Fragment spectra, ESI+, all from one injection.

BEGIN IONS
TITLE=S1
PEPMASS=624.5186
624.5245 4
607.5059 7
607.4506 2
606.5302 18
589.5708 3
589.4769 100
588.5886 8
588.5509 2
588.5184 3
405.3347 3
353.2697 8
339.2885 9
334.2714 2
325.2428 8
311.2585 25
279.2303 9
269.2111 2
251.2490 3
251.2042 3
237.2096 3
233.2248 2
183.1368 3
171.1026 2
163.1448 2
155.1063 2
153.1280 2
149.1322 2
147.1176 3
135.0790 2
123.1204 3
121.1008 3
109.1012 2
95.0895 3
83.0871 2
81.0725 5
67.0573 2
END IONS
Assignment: Ion formula C37H70NO6+; adduct and structure open. This scan alone may not settle the call. Eluted at 606 s.

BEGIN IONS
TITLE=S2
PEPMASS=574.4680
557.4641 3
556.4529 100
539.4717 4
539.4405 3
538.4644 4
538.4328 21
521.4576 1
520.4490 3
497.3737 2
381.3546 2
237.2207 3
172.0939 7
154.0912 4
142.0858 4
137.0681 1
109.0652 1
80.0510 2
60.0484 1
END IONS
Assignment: C32H64NO7+; most likely C32H63NO7 as [M+H]+. No structure assigned. This scan alone may not settle the call. Eluted at 608 s.
Peak formulas, by exact mass: m/z 556.4529 C32H62NO6+ (H2O lost)

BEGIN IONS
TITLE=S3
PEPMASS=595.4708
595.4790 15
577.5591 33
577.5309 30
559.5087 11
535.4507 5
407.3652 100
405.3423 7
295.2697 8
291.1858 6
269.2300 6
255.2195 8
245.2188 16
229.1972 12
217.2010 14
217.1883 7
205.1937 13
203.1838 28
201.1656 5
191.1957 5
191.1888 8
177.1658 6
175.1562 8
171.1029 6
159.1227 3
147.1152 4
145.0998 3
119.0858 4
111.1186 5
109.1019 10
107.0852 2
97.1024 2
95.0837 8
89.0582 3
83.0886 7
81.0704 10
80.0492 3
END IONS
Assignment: By mass alone: 109.1019 C8H13+, 81.0704 C6H9+. Eluted at 604 s.

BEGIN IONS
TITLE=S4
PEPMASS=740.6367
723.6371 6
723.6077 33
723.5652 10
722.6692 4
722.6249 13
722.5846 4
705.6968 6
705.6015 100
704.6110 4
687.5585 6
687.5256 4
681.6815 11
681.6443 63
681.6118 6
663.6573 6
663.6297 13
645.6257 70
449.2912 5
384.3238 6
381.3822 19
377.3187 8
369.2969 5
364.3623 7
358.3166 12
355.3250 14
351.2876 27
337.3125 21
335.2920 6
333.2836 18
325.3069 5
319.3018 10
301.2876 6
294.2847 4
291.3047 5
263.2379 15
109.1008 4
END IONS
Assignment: Mass differences fit NH3 to 723.6077, H2O to 722.6249, H2O + NH3 to 705.6015. Eluted at 605 s.

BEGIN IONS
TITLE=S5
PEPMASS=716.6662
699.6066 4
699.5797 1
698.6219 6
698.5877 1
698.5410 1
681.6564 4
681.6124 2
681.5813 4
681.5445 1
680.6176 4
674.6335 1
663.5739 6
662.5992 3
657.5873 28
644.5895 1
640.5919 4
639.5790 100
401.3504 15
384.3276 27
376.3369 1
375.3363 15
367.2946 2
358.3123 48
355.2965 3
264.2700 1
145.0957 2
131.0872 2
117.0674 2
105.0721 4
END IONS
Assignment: Tentative formulas, best first: C45H86N3O3+ (77% of fragment height). Eluted at 605 s.

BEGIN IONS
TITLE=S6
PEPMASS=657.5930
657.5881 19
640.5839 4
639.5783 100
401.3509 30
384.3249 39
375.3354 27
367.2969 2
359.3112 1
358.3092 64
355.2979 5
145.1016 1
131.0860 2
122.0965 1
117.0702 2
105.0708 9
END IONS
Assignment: C42H77N2O3+; most likely C42H76N2O3 as [M+H]+. No structure assigned. Likely class: Fatty Acyls. Eluted at 605 s.
Peak formulas, by exact mass: m/z 105.0708 C8H9+; m/z 358.3092 C24H40NO+; m/z 375.3354 C24H43N2O+; m/z 384.3249 C26H42NO+; m/z 401.3509 C26H45N2O+; m/z 639.5783 C42H75N2O2+ (H2O lost); m/z 657.5881 precursor

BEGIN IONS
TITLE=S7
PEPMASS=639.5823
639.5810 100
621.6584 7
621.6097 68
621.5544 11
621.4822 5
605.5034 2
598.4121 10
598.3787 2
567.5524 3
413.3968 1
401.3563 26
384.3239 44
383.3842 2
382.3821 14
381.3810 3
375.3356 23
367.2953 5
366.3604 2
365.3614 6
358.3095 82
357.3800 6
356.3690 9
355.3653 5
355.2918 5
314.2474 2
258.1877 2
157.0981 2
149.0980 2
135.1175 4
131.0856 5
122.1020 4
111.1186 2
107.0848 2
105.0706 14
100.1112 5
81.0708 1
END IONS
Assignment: By mass alone: 105.0706 C8H9+, 100.1112 C6H14N+. Eluted at 604 s.

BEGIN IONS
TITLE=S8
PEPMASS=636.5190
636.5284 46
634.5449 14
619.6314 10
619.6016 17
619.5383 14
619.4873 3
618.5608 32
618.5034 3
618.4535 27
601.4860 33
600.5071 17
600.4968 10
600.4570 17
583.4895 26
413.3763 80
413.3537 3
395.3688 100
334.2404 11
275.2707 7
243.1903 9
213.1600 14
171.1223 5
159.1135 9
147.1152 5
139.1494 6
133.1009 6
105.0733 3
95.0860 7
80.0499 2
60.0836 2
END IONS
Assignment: Tentative composition C38H70NO6+. Eluted at 604 s.

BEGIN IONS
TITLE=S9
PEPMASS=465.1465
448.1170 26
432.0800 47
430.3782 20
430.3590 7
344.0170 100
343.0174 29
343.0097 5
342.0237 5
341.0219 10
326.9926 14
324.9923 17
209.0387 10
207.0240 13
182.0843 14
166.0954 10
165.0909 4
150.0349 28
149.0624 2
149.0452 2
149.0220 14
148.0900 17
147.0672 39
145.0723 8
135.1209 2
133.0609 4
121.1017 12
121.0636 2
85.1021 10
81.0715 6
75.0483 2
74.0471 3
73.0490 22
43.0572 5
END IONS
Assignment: By mass alone: 121.1017 C9H13+, 85.1021 C6H13+, 81.0715 C6H9+. Eluted at 606 s.

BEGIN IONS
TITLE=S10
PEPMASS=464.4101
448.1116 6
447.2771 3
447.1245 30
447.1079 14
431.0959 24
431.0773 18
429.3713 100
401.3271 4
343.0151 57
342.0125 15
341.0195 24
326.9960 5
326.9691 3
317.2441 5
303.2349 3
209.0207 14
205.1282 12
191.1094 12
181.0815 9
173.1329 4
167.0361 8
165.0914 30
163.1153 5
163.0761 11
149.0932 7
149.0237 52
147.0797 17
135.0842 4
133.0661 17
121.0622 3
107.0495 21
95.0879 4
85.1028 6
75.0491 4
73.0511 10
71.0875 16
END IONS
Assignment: Tentative composition C29H54NO3+. Eluted at 604 s.

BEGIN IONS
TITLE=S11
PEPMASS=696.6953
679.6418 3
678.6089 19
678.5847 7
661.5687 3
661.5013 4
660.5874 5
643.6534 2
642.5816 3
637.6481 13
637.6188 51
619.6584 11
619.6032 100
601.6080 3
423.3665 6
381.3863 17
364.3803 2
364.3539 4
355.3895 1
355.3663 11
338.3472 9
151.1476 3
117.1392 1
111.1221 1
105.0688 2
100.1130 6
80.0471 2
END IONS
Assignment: Reads as inorganic or metal-containing ion. Eluted at 606 s.

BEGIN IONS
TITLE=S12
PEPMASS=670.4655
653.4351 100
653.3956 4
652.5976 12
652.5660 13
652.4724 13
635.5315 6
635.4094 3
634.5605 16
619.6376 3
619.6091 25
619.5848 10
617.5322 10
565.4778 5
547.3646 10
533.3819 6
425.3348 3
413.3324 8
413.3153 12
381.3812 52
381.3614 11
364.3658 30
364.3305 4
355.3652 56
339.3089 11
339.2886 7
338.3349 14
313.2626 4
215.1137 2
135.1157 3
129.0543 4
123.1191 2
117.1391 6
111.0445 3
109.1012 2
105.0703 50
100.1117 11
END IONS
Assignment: Tentative composition C40H64NO7+. This scan alone may not settle the call. Eluted at 606 s.

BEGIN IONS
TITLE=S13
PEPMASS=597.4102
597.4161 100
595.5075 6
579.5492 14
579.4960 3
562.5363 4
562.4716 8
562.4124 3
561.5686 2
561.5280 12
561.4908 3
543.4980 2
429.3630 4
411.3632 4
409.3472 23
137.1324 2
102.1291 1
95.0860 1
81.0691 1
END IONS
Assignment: Tentative composition C35H58NaO6+. This ion alone may not settle the call. Eluted at 604 s.

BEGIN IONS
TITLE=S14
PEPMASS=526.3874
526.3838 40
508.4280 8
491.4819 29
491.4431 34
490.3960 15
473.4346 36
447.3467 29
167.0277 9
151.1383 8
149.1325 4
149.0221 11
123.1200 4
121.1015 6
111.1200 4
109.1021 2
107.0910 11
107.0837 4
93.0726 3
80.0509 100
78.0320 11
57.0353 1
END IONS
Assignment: By mass alone: 121.1015 C9H13+, 80.0509 C5H6N+. Eluted at 604 s.

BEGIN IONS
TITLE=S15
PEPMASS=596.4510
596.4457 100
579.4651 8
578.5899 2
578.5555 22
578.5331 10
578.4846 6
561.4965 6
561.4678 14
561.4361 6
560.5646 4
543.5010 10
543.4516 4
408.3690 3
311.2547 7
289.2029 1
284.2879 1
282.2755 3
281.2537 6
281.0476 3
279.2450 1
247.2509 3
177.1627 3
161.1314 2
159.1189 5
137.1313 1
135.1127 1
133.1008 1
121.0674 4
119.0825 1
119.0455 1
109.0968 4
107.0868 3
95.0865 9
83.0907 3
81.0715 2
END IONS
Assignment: Tentative composition C32H63NNaO7+. This ion alone may not settle the call. Eluted at 607 s.

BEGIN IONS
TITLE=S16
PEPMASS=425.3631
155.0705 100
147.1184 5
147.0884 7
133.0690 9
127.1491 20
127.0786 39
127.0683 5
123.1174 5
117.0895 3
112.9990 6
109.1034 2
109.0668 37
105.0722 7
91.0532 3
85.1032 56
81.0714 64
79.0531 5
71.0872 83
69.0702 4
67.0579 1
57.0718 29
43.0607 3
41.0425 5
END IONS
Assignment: C26H49O4+; most likely C26H48O4 as [M+H]+. No structure assigned. This scan alone may not settle the call. Eluted at 605 s.
Peak formulas, by exact mass: m/z 71.0872 C5H11+; m/z 79.0531 C6H7+; m/z 81.0714 C6H9+; m/z 123.1174 C9H15+; m/z 127.1491 C9H19+; m/z 147.1184 C11H15+; m/z 155.0705 C8H11O3+
Ranked candidates for C26H48O4 [M+H]+: DINCH, CC(C)CCCCCCOC(=O)C1CCCCC1C(=O)OCCCCCCC(C)C 33%; CC(C)CCCCCCCCCCCCCCCOC(=O)C1CCCCC1C(=O)O 9%; something else 58%

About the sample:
Source given for the study: unidentified soil organisms
Mass spectrometer: TripleTOF 5600
Method: positive mode, TripleTOF 5600
Material: soil
Data set: Nitrogen deposition soil samples
Tags: untargeted soil metabolomics
